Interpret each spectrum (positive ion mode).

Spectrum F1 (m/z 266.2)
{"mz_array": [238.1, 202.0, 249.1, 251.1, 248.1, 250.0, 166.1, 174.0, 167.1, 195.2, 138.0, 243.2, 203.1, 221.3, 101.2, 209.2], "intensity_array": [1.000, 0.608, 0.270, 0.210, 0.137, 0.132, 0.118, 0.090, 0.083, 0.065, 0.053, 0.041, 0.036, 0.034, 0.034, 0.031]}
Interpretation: Ion formula probably C13H32NO4+. This spectrum alone may not be enough to confirm it. Elutes at 958 s. Collision energy 35.

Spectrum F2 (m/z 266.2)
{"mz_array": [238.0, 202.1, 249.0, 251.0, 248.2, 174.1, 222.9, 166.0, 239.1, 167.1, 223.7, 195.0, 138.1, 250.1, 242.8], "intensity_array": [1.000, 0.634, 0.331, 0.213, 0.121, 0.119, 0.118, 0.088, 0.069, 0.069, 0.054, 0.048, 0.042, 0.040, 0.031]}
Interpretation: Ion formula probably C13H32NO4+. This spectrum alone may not be enough to confirm it. Elutes at 959 s. Collision energy 35.

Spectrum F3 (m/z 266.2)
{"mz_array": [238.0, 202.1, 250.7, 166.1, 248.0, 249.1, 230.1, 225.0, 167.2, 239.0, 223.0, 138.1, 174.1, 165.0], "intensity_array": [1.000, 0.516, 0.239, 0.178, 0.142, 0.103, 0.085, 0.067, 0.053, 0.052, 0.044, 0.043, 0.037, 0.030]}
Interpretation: Ion formula probably C13H32NO4+. This spectrum alone may not be enough to confirm it. Elutes at 961 s. Collision energy 35.

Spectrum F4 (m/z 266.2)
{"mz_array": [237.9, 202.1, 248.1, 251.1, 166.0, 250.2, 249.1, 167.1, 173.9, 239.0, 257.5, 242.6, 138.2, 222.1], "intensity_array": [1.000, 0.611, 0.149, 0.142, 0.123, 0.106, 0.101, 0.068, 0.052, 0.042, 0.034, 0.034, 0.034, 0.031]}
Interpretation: Ion formula probably C13H32NO4+. This spectrum alone may not be enough to confirm it. Elutes at 965 s. Collision energy 35.

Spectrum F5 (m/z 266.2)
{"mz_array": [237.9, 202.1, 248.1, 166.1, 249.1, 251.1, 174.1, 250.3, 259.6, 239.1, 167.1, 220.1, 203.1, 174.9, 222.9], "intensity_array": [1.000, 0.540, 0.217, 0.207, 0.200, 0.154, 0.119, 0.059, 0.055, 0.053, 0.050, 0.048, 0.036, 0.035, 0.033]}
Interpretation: Ion formula probably C13H32NO4+. This spectrum alone may not be enough to confirm it. Elutes at 967 s. Collision energy 35.

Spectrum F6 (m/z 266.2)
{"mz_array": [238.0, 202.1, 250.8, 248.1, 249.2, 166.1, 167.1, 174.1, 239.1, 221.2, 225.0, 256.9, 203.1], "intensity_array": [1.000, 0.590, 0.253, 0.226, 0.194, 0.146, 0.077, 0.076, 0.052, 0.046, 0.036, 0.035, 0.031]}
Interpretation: Ion formula probably C13H32NO4+. This spectrum alone may not be enough to confirm it. Elutes at 968 s. Collision energy 35.

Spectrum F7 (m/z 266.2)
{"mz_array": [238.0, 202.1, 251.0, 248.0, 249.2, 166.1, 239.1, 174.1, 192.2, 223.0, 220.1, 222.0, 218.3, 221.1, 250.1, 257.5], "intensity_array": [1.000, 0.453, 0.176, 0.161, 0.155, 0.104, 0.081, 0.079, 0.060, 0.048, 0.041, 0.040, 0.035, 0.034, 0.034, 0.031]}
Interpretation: Ion formula probably C13H32NO4+. This spectrum alone may not be enough to confirm it. Elutes at 971 s. Collision energy 35.

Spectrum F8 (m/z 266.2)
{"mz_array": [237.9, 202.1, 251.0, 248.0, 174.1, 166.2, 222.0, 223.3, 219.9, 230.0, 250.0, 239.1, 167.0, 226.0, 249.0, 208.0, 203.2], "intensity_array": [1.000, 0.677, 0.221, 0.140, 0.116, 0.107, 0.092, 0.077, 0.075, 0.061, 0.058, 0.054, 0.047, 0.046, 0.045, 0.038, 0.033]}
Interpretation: Ion formula probably C13H32NO4+. This spectrum alone may not be enough to confirm it. Elutes at 975 s. Collision energy 35.

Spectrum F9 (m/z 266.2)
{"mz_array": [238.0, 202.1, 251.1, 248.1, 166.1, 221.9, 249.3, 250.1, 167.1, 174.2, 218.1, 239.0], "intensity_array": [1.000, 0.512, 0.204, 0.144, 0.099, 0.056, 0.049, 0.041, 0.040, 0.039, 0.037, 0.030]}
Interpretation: Ion formula probably C13H32NO4+. This spectrum alone may not be enough to confirm it. Elutes at 979 s. Collision energy 35.

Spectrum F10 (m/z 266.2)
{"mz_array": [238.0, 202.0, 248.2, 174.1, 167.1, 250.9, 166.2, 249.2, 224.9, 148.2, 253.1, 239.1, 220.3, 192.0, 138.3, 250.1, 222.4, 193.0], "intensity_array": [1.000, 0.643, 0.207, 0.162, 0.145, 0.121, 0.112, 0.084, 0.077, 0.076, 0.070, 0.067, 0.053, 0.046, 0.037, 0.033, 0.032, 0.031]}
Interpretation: Ion formula probably C13H32NO4+. This spectrum alone may not be enough to confirm it. Elutes at 980 s. Collision energy 35.

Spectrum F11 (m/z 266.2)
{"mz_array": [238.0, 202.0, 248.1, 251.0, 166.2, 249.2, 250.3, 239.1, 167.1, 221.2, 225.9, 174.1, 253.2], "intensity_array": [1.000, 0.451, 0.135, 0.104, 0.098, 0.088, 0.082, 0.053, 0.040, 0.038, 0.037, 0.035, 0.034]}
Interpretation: Ion formula probably C13H32NO4+. This spectrum alone may not be enough to confirm it. Elutes at 982 s. Collision energy 35.

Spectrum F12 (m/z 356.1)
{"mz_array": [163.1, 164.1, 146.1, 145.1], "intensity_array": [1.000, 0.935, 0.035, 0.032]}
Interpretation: Ion formula C16H19O9+; adduct and structure open. What was isolated is the M+1 isotope of that ion. Elutes at 993 s. Collision energy 35.

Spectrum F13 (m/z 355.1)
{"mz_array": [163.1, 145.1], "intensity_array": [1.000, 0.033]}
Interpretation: Ion formula C16H19O9+; adduct and structure open. This scan alone may not settle the call. Elutes at 994 s. Collision energy 35.

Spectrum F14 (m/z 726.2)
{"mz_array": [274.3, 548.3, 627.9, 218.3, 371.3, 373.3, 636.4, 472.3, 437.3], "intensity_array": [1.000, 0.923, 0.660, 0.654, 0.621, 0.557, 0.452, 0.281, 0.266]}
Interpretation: Ion formula C32H40NO18+; adduct and structure open. Another ion of the same compound would help confirm this. Elutes at 995 s. Collision energy 35.

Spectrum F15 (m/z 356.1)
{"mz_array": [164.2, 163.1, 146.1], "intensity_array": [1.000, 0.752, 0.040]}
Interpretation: Ion formula C16H19O9+; adduct and structure open. What was isolated is the M+1 isotope of that ion. Elutes at 996 s. Collision energy 35.

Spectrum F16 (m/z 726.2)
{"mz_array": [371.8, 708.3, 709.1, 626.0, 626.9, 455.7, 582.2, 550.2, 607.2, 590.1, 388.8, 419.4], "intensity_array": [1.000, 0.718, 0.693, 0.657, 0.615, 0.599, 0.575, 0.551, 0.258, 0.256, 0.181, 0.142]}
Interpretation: Ion formula C32H40NO18+; adduct and structure open. Another ion of the same compound would help confirm this. Elutes at 996 s. Collision energy 35.

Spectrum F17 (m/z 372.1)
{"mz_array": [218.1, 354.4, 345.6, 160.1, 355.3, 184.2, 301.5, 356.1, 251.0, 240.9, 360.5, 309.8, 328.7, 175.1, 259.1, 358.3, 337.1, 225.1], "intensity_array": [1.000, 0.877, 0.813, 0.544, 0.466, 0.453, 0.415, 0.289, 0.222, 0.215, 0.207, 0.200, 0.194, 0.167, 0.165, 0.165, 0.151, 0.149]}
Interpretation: Ion formula C16H22NO9+; adduct and structure open. Another ion of the same compound would help confirm this. Elutes at 997 s. Collision energy 35.

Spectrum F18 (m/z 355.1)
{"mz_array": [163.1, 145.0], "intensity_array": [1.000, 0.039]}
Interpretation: Ion formula C16H19O9+; adduct and structure open. This scan alone may not settle the call. Elutes at 998 s. Collision energy 35.

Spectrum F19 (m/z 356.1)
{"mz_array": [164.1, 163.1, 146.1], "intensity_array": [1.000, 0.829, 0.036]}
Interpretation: Ion formula C16H19O9+; adduct and structure open. What was isolated is the M+1 isotope of that ion. Elutes at 998 s. Collision energy 35.

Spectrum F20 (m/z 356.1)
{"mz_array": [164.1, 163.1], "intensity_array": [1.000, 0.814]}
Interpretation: Ion formula C16H19O9+; adduct and structure open. What was isolated is the M+1 isotope of that ion. Elutes at 1000 s. Collision energy 35.

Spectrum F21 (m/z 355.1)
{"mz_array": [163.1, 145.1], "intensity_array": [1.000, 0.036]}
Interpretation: Ion formula C16H19O9+; adduct and structure open. This scan alone may not settle the call. Elutes at 1002 s. Collision energy 35.

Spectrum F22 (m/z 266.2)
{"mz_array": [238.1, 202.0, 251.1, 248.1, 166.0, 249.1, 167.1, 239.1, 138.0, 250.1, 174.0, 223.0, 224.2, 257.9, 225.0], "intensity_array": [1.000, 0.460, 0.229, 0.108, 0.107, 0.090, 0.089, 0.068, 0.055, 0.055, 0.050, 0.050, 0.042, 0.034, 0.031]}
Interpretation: Ion formula probably C13H32NO4+. This spectrum alone may not be enough to confirm it. Elutes at 1003 s. Collision energy 35.

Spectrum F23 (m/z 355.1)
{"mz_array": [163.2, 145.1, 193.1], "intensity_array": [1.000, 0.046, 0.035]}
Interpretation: Ion formula C16H19O9+; adduct and structure open. This scan alone may not settle the call. Elutes at 1006 s. Collision energy 35.

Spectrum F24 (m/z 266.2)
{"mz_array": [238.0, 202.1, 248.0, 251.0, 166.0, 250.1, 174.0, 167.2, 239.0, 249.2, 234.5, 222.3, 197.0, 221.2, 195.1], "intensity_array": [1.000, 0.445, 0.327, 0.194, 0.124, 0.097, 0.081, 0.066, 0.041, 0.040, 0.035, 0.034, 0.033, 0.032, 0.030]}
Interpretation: Ion formula probably C13H32NO4+. This spectrum alone may not be enough to confirm it. Elutes at 1008 s. Collision energy 35.

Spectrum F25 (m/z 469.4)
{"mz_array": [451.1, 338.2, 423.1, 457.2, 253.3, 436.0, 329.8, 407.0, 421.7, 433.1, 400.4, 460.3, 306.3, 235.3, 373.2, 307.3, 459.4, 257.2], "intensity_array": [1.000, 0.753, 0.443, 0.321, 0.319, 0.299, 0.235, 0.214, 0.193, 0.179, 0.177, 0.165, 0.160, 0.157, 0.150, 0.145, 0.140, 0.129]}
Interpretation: Ion formula probably C27H49O6+. This spectrum alone may not be enough to confirm it. Elutes at 1009 s. Collision energy 35.

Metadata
Organism listed for the study: Brassica oleracea var. capitata
Instrument: LTQ-FT (Thermo Fisher Scientific)
Run details: tissue: leaf; organism: Brassica oleracea var. capitata; cultivar: Satsukiou
Project: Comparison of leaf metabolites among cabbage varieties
